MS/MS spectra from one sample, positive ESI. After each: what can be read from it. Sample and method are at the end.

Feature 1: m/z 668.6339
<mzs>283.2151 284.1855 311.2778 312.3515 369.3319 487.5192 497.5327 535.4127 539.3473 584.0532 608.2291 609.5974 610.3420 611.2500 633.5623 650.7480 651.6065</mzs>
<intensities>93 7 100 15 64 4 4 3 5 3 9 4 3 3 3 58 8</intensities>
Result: Tentative composition C45H82NO2+. A better scan would help confirm this. Much of the strong signal is not assigned to this ion. tR 1766 s.

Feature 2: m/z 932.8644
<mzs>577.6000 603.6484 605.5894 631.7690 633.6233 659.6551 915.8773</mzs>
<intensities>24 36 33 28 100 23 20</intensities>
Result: Tentative composition C59H114NO6+. tR 1766 s.

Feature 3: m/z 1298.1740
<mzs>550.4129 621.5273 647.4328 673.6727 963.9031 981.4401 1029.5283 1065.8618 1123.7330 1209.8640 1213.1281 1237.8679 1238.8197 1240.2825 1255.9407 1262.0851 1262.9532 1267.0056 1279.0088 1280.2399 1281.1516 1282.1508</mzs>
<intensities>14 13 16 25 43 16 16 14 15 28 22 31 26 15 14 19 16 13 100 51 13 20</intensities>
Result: Tentative composition C90H153O4+. This ion alone may not settle the call. tR 1767 s.

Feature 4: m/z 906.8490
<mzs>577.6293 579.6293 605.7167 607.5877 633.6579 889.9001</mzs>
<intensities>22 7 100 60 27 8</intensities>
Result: Tentative composition C57H112NO6+. A better scan would help confirm this. tR 1768 s.
Assigned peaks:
- 577.6293 C40H81O+
- 633.6579 C43H85O2+

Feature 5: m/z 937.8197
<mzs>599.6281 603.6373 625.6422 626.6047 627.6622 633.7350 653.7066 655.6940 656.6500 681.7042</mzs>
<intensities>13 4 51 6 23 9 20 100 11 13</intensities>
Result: The ion is C59H110NaO6+. A better scan would help confirm this. tR 1769 s.

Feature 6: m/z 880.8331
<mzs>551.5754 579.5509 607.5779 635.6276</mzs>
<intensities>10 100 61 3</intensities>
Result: The ion is C55H110NO6+. A better scan would help confirm this. tR 1771 s.

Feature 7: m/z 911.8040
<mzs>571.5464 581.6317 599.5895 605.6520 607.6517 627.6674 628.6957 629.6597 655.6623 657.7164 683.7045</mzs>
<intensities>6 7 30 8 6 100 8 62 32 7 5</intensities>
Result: The ion is C57H108NaO6+. A better scan would help confirm this. tR 1778 s.

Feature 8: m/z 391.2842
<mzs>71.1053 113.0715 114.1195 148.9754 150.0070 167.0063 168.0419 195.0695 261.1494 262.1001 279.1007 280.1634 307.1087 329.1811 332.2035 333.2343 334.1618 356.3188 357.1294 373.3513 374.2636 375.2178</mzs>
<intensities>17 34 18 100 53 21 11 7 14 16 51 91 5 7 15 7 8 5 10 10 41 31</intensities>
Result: Tentative composition C24H39O4+. A better scan would help confirm this. Much of the strong signal is not assigned to this ion. tR 1779 s.

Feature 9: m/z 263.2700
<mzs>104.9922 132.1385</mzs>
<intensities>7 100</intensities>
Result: Tentative composition C14H35N2O2+. tR 1789 s.
Assigned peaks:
- 132.1385 C7H18NO+

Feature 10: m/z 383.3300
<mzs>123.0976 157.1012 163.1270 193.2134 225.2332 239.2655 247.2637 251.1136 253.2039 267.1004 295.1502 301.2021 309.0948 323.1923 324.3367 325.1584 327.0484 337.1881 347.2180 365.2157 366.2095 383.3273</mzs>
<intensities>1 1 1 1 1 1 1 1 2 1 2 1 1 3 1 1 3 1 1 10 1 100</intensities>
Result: By mass alone: 157.1012 C12H13+. Formula: undetermined. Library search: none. tR 1804 s.

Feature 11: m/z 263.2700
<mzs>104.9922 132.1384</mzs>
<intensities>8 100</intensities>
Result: Tentative composition C14H35N2O2+. tR 1815 s.
Assigned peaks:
- 132.1384 C7H18NO+

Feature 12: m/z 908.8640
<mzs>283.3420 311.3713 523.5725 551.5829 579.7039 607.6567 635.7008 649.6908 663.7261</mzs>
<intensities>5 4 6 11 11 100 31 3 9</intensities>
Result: The ion is C57H114NO6+. A better scan would help confirm this. tR 1822 s.

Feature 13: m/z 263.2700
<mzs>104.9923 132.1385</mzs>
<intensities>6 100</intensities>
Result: Tentative composition C14H35N2O2+. tR 1846 s.
Assigned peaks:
- 132.1385 C7H18NO+

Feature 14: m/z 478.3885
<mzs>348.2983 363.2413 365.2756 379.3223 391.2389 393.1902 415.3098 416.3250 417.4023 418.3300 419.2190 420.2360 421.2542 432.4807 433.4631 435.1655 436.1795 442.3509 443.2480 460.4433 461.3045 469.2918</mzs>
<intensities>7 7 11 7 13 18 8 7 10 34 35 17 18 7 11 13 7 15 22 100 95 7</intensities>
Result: Tentative composition C29H52NO4+. tR 1851 s.

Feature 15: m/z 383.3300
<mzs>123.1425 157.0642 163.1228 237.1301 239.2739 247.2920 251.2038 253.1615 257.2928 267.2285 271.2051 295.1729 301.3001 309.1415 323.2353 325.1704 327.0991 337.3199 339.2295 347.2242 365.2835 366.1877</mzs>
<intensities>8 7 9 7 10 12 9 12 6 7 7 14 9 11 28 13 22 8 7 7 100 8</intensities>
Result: Tentative composition C27H43O+. A better scan would help confirm this. tR 1869 s.

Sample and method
Sample origin: Homo sapiens
MS platform: LTQ Velos ETD
Method: LC-MS/MS lipidomics, positive mode
Material: blood plasma
Study: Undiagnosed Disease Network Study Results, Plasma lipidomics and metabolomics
